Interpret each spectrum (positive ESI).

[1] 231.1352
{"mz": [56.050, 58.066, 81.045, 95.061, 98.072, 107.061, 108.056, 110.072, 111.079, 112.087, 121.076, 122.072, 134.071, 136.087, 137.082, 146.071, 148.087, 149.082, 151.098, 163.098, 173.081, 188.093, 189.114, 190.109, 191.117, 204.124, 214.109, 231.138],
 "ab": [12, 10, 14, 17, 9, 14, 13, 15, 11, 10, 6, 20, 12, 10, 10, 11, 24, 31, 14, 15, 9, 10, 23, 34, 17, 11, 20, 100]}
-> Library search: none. Ranked ion formulas (unconfirmed): C11H15N6+ (score 0.75, explains 96%). Under C11H15N6+: main product ions: 214.109 C11H12N5+, 204.124 C10H14N5+, 190.109 C9H12N5+, 189.114 C10H13N4+, 188.093 C9H10N5+, 163.098 C8H11N4+, 151.098 C7H11N4+, 149.082 C7H9N4+, 148.087 C8H10N3+, 146.071 C8H8N3+, 137.082 C6H9N4+, 136.087 C7H10N3+, 134.071 C7H8N3+, 122.072 C6H8N3+, 121.076 C7H9N2+, 112.087 C5H10N3+, 110.072 C5H8N3+, 108.056 C5H6N3+, 107.061 C6H7N2+, 98.072 C4H8N3+, 95.061 C5H7N2+, 81.045 C4H5N2+, 58.066 C3H8N+, 56.050 C3H6N+. Mass differences fit NH3 to 214.109, HCN to 204.124. tR 11.9 min.

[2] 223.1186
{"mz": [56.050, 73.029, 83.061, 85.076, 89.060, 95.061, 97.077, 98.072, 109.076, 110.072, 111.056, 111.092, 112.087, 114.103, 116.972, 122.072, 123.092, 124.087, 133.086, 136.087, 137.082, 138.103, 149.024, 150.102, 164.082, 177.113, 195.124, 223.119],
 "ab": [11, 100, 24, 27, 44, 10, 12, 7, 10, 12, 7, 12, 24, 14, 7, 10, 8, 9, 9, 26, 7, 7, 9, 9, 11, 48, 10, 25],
 "annotation": ["", "C3H5O2+", "", "", "C4H9O2+ (piece *CCOCCO)", "", "", "", "", "", "", "", "", "", "", "", "", "", "C6H13O3+ (piece *CCOCCOCCO)", "", "C5H13O4+ (C4H6O2 lost)", "", "", "", "", "C8H17O4+ (CH2O2 lost)", "C8H19O5+ (CO lost)", "C9H19O6+ (precursor)"]}
-> Likely 2-[2-[2-(2-hydroxyethoxy)ethoxy]ethoxy]ethyl formate, O=COCCOCCOCCOCCO (C9H18O6, [M+H]+). tR 11.9 min.
Structure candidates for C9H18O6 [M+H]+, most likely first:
- 2-[2-[2-(2-hydroxyethoxy)ethoxy]ethoxy]ethyl formate, O=COCCOCCOCCOCCO, p=75%
- none of these, p=25%

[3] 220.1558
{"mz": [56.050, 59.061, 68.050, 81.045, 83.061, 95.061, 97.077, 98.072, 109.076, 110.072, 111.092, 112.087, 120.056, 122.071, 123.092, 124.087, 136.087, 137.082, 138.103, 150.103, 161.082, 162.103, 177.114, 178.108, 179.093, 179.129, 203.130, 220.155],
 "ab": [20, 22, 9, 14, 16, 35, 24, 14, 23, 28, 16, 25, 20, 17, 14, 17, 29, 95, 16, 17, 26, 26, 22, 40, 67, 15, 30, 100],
 "annotation": ["C3H6N+", "C2H7N2+", "C4H6N+", "C4H5N2+", "C4H7N2+", "C5H7N2+", "C5H9N2+", "C4H8N3+", "C6H9N2+", "C5H8N3+", "C6H11N2+", "C5H10N3+", "C6H6N3+", "C6H8N3+ (C5H10N2 lost)", "C7H11N2+ (C4H7N3 lost)", "C6H10N3+ (C5H8N2 lost)", "C7H10N3+ (C4H8N2 lost)", "C6H9N4+ (C5H9N lost)", "C7H12N3+ (C4H6N2 lost)", "C8H12N3+ (C3H6N2 lost)", "C8H9N4+ (C3H9N lost)", "C9H12N3+ (C2H6N2 lost)", "", "", "", "C9H15N4+ (C2H3N lost)", "C11H15N4+ (NH3 lost)", "C11H18N5+ (precursor)"]}
-> Best ion formula, uncertain: C11H18N5+. tR 11.9 min.

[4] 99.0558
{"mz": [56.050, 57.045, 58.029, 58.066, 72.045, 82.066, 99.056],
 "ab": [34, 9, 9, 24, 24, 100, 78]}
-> Ion C4H7N2O+, likely [M+H]+ of C4H6N2O; structure open. tR 11.9 min.

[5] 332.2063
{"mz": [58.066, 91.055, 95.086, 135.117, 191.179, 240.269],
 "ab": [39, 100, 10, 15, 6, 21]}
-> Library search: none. Ranked ion formulas (unconfirmed): C16H30NO6+ (score 0.73, explains 68%). Under C16H30NO6+: main product ions: 191.179 C14H23+, 135.117 C10H15+, 95.086 C7H11+, 91.055 C7H7+, 58.066 C3H8N+. tR 11.9 min.

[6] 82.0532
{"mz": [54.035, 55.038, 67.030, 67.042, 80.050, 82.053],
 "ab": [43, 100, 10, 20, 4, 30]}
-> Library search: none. Formula: undetermined. Low-mass fragments fit 67.030 C3H3N2+, 54.035 C3H4N+. tR 11.9 min.

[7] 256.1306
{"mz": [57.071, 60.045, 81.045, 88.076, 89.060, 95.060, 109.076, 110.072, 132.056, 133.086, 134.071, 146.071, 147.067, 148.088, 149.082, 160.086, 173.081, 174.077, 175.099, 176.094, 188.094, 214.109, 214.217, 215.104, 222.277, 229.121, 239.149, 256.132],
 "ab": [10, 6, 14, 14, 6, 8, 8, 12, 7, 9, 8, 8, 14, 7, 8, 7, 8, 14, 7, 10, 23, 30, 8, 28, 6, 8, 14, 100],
 "annotation": ["C4H9+", "", "C4H5N2+", "", "", "C5H7N2+", "C6H9N2+", "C5H8N3+", "C7H6N3+", "", "C7H8N3+", "C8H8N3+", "C7H7N4+", "C8H10N3+", "C7H9N4+", "", "", "C8H8N5+ (C4H6N2 lost)", "C9H11N4+ (C3H3N3 lost)", "C8H10N5+ (C4H4N2 lost)", "C9H10N5+ (C3H4N2 lost)", "C11H12N5+ (CH2N2 lost)", "", "C10H11N6+ (C2H3N lost)", "", "C11H13N6+ (HCN lost)", "", "C12H14N7+ (precursor)"]}
-> Best ion formula, uncertain: C12H14N7+. This scan alone may not settle the call. tR 11.9 min.

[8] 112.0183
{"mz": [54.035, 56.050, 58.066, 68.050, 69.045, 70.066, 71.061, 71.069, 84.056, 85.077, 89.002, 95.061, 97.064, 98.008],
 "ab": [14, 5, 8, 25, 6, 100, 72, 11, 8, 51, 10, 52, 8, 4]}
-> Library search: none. Formula: undetermined. tR 11.9 min.

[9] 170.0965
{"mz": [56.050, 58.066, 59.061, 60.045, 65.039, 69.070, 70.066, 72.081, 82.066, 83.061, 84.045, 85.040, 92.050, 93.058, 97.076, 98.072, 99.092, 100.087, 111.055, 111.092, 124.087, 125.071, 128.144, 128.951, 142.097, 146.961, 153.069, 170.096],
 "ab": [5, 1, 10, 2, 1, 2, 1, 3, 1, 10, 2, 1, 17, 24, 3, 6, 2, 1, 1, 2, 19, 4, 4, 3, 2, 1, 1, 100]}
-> Ion formula C12H12N+; adduct and structure open. tR 12.0 min.

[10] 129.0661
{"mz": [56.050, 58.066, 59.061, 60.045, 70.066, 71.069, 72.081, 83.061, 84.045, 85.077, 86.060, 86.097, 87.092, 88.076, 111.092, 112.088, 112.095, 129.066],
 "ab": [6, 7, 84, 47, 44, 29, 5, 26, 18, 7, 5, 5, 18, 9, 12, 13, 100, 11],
 "annotation": ["C3H6N+ (C2H3NO2 lost)", "C3H8N+ (C2HNO2 lost)", "C2H7N2+ (C3H2O2 lost)", "C2H6NO+ (C3H3NO lost)", "C4H8N+ (CHNO2 lost)", "", "", "C4H7N2+ (CH2O2 lost)", "C4H6NO+ (CH3NO lost)", "C4H9N2+ (CO2 lost)", "C4H8NO+ (HNCO lost)", "", "", "", "", "", "", "C5H9N2O2+ (precursor)"]}
-> Ion formula C5H9N2O2+; adduct and structure open. tR 12.0 min.

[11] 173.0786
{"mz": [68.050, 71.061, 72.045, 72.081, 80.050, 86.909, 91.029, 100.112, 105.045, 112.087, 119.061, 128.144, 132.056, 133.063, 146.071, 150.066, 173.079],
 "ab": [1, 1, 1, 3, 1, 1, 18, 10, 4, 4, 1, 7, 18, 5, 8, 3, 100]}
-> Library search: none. Formula: undetermined. Low-mass fragments fit 119.061 C7H7N2+, 112.087 C5H10N3+, 105.045 C6H5N2+, 91.029 C5H3N2+. tR 12.0 min.

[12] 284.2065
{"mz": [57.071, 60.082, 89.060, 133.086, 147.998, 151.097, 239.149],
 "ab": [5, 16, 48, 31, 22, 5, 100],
 "annotation": ["C4H9+", "", "C4H9O2+", "C6H13O3+", "", "C6H15O4+", "C10H23O6+ (C2H7N lost)"]}
-> Ion C12H30NO6+, likely [M+NH4]+ of C12H26O6; structure open. Class: Organooxygen compounds. tR 12.0 min.
Structure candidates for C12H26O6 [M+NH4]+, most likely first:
- 3,6,9,12,15-Pentaoxaheptadecan-1-ol, CCOCCOCCOCCOCCOCCO, p=32%
- none of these, p=68%

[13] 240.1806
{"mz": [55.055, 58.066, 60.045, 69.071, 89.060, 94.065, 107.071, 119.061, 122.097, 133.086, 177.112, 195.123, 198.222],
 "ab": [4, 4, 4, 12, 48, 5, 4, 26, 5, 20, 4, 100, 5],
 "annotation": ["C4H7+", "", "", "C5H9+", "C4H9O2+", "", "C4H11O3+", "", "", "", "", "C8H19O5+ (C2H7N lost)", ""]}
-> Ion C10H26NO5+, likely [M+NH4]+ of C10H22O5; structure open. Class: Organooxygen compounds. This scan alone may not settle the call. tR 12.0 min.
Structure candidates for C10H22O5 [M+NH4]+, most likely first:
- 3,6,9,12-Tetraoxatetradecan-1-ol, CCOCCOCCOCCOCCO, p=46%
- none of these, p=54%

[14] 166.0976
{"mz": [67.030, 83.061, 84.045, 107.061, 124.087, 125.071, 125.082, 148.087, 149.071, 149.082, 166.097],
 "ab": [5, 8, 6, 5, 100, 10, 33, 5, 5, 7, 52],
 "annotation": ["C3H3N2+ (C5H9NO lost)", "C4H7N2+ (C4H5NO lost)", "C4H6NO+ (C4H6N2 lost)", "C6H7N2+ (C2H5NO lost)", "C6H10N3+ (C2H2O lost)", "C6H9N2O+ (C2H3N lost)", "", "C8H10N3+ (H2O lost)", "C8H9N2O+ (NH3 lost)", "", "C8H12N3O+ (precursor)"]}
-> Ion C8H12N3O+, likely [M+H]+ of C8H11N3O; structure open. tR 12.0 min.
Structure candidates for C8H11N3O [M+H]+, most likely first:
- N-(2,5-dimethylpyrimidin-4-yl)acetamide, CC(=O)Nc1nc(C)ncc1C (in silico), p=9%
- CC(=O)Nc1cnc(C)nc1C (in silico), p=4%
- CC(=O)Nc1nc(C)cnc1C (in silico), p=4%
- none of these, p=83%

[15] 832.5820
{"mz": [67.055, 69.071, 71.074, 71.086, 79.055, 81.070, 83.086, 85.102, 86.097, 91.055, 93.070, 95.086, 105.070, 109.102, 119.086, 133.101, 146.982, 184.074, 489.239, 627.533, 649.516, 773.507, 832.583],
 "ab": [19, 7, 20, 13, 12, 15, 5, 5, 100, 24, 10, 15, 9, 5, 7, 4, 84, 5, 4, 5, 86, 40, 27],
 "annotation": ["C5H7+", "C5H9+", "", "C5H11+", "C6H7+", "C6H9+", "C6H11+", "C6H13+", "C5H12N+", "C7H7+", "C7H9+", "C7H11+", "C8H9+", "C8H13+", "C9H11+", "C10H13+", "C2H5NaO4P+", "", "C25H39NaO6P+", "C39H72NaO4+", "", "", "C46H84NNaO8P+ (precursor)"]}
-> Ion C46H84NNaO8P+, likely [M+Na]+ of C46H84NO8P; structure open. Class: Glycerophospholipids. tR 12.1 min.

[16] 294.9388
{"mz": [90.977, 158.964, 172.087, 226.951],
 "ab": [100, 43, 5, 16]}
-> Likely inorganic or metal-containing ion. tR 12.1 min.

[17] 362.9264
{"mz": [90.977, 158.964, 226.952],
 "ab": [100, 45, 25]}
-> Likely inorganic or metal-containing ion. tR 12.1 min.

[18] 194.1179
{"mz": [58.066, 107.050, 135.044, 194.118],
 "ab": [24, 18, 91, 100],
 "annotation": ["C3H8N+", "C7H7O+ (C4H9NO lost)", "C8H7O2+ (C3H9N lost)", "C11H16NO2+ (precursor)"]}
-> [M]+ of C11H16NO2; a weak lead is (4-carboxyphenyl)methyl-trimethylazanium, C[N+](C)(C)Cc1ccc(C(=O)O)cc1 or something close to it. tR 12.1 min.
Structure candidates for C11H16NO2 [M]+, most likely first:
- (4-carboxyphenyl)methyl-trimethylazanium, C[N+](C)(C)Cc1ccc(C(=O)O)cc1, p=34%
- (3-carboxyphenyl)methyl-trimethylazanium, C[N+](C)(C)Cc1cccc(C(=O)O)c1, p=6%
- none of these, p=60%

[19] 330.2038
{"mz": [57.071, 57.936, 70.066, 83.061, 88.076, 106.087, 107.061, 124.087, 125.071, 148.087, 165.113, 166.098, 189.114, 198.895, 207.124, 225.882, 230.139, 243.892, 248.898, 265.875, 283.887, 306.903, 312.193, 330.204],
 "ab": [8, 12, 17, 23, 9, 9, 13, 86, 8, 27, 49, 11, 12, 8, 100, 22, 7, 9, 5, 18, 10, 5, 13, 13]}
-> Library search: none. Ranked ion formulas (unconfirmed): C16H24N7O+ (score 0.53, explains 66%). If right, neutral C16H23N7O, [M+H]+. Under C16H24N7O+: assigned ions: 312.193 C16H22N7+, 207.124 C10H15N4O+, 189.114 C10H13N4+, 166.098 C8H12N3O+, 165.113 C8H13N4+, 148.087 C8H10N3+, 125.071 C6H9N2O+, 124.087 C6H10N3+, 107.061 C6H7N2+, 88.076 C4H10NO+, 83.061 C4H7N2+, 70.066 C4H8N+, 57.071 C4H9+. Mass differences fit H2O to 312.193. tR 12.1 min.

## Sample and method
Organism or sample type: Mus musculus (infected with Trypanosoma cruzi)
MS platform: Q Exactive
Run details: latitude and longitude as deposited: 35.19 N, 97.44 W; material: blood plasma; method: polar C18, positive mode, Q Exactive; extract: methanol (100%)
Study: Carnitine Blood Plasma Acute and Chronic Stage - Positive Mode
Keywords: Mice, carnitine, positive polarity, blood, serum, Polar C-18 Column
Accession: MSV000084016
